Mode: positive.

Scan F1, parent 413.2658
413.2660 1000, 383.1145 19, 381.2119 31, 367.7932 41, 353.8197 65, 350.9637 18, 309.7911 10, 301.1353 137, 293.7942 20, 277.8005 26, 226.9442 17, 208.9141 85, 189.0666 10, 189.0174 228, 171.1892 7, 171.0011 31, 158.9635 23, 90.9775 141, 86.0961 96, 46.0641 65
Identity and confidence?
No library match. Formula: undetermined. Fragments with one fitting formula: 86.0961 C5H12N+, 46.0641 C2H8N+. Possible markers: 86.0961 (leucine or isoleucine immonium).

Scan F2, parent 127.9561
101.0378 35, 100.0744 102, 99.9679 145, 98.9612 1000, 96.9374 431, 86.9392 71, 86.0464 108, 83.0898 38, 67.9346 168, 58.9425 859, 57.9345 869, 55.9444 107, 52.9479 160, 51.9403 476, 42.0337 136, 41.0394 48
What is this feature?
Likely inorganic or metal-containing ion. Confidence 0.80.

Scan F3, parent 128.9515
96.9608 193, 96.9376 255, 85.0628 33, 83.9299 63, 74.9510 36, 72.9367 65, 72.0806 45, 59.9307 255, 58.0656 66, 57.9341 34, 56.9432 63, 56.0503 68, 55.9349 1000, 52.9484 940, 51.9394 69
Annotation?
Likely inorganic or metal-containing ion. Confidence 0.80.

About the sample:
Species: Homo sapiens
MS platform: 6545 Q-TOF LC/MS
Project: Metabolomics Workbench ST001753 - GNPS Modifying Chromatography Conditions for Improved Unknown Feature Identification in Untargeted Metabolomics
Keywords: GNPS
